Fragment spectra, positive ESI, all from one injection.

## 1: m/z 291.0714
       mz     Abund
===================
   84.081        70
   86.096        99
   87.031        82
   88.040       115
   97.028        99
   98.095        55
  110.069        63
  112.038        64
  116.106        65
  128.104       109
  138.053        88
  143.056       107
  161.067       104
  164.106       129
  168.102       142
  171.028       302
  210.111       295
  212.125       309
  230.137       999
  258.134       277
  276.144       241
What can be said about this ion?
Composition C10H12N4NaO5+; not identified further. Much of the strong signal is not assigned to this ion. Retention time: 26 s.

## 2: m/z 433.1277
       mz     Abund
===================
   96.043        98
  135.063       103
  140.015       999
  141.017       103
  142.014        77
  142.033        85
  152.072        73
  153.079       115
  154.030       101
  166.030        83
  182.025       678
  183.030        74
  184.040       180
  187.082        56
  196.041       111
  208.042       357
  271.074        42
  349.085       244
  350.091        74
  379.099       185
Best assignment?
C17H25N2O9S+; most likely C17H24N2O9S as [M+H]+. No structure assigned. Confidence 0.85. Retention time: 32 s.
Ranked candidates for C17H24N2O9S [M+H]+: CC(=O)Nc1ccc(O)c(SCC(NCC(=O)C(O)C(O)C(O)CO)C(=O)O)c1 (in silico): 0.11; none of these: 0.89
Assigned peaks: m/z 96.043 C5H6NO+; m/z 140.015 C6H6NOS+; m/z 152.072 C5H14NO2S+; m/z 153.079 C8H11NO2+•; m/z 154.030 C7H8NOS+; m/z 182.025 C8H8NO2S+; m/z 196.041 C9H10NO2S+; m/z 208.042 C10H10NO2S+; m/z 271.074 C11H15N2O4S+

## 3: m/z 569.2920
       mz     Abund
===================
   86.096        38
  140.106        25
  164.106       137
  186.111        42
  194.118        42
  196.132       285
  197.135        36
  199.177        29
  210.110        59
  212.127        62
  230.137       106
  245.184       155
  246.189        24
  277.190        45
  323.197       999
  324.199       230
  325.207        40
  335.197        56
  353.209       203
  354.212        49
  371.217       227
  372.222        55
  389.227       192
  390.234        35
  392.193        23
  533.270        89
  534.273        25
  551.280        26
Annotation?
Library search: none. No confident formula. Precursor loses C6H12O6 to 389.227, C12H20O10 to 245.184. Fragments with one fitting formula: 164.106 C10H14NO+. Retention time: 140 s.

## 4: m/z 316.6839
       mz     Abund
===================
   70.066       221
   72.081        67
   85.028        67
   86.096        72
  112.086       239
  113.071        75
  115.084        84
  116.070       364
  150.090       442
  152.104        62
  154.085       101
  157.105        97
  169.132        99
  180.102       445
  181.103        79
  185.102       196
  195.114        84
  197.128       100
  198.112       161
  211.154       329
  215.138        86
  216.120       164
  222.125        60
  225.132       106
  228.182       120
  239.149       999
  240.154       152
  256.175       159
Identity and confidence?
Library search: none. No confident formula. Fragments with one fitting formula: 116.070 C5H10NO2+, 113.071 C5H9N2O+, 112.086 C5H10N3+, 86.096 C5H12N+, 85.028 C4H5O2+, 72.081 C4H10N+, 70.066 C4H8N+. Retention time: 144 s.

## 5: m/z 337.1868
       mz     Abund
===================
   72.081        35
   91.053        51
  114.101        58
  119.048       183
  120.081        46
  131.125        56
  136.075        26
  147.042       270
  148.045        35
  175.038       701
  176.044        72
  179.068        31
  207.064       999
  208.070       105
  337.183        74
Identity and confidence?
[M+H]+ of C16H24N4O4; best candidate, uncertain: Sinapoylagmatine, COc1cc(C=CC(=O)NCCCCN=C(N)N)cc(OC)c1O. Confidence 0.66. Retention time: 170 s.
Ranked candidates for C16H24N4O4 [M+H]+: Sinapoylagmatine, COc1cc(C=CC(=O)NCCCCN=C(N)N)cc(OC)c1O: 0.66; none of these: 0.34
Assigned peaks: m/z 91.053 C7H7+; m/z 114.101 C5H12N3+; m/z 119.048 C8H7O+; m/z 147.042 C9H7O2+; m/z 175.038 C10H7O3+; m/z 207.064 C11H11O4+; m/z 337.183 precursor

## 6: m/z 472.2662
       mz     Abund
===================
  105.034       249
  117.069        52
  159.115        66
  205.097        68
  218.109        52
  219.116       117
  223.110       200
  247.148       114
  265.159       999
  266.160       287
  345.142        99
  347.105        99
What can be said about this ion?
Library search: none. No confident formula. Fragments with one fitting formula: 159.115 C12H15+, 117.069 C9H9+. Retention time: 254 s.

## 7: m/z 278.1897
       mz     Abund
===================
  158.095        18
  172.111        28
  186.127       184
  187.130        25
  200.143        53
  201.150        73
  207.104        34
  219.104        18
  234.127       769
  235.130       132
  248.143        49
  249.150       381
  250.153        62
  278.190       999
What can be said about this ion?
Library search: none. Formula candidates: C20H24N+ (75% of fragment height). The first would be C20H23N as [M+H]+. Under C20H24N+: main product ions: 248.143 C18H18N+, 234.127 C17H16N+, 200.143 C14H18N+, 186.127 C13H16N+. Retention time: 260 s.

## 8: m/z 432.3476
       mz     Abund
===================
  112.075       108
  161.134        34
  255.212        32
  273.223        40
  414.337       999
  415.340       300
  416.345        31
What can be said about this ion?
Tentative composition C27H46NO3+. A better scan would help confirm this. Retention time: 270 s.

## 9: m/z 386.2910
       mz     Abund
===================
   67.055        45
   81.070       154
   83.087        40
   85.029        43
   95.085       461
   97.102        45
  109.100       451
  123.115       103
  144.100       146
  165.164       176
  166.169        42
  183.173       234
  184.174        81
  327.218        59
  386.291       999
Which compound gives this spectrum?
C21H40NO5+; most likely C21H39NO5 as [M+H]+. No structure assigned. Confidence 0.85. Retention time: 325 s.
Assigned peaks: m/z 81.070 C6H9+; m/z 85.029 C4H5O2+; m/z 95.085 C7H11+; m/z 109.100 C8H13+; m/z 123.115 C9H15+; m/z 144.100 C7H14NO2+; m/z 183.173 C12H23O+; m/z 386.291 precursor

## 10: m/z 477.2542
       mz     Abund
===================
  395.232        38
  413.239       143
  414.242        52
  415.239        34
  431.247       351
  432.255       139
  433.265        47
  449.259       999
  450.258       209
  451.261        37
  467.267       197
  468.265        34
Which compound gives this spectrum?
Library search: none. Formula candidates: C20H37N4O9+ (67% of fragment height). Precursor loses CO to 449.259, CH2O2 to 431.247. Retention time: 357 s.

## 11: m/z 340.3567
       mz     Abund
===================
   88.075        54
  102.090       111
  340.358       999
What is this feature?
C22H46NO+; most likely C22H45NO as [M+H]+. No structure assigned. Confidence 0.88. Retention time: 584 s.
Ranked candidates for C22H45NO [M+H]+: Docosanamide, CCCCCCCCCCCCCCCCCCCCCC(N)=O: 0.36; 4-octadecylmorpholine, CCCCCCCCCCCCCCCCCCN1CCOCC1: 0.07; none of these: 0.57
Assigned peaks: m/z 88.075 C4H10NO+; m/z 102.090 C5H12NO+; m/z 340.358 precursor

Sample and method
Sample origin: Homo sapiens
Instrument: impact
Treatment: surgery (ileocolonic resection or colectomy)
Material: feces
Clinical group: Crohn's disease
Study: SEED Grants - IBD Fecal
Keywords: GNPS, IBD, Fecal, Metabolomics
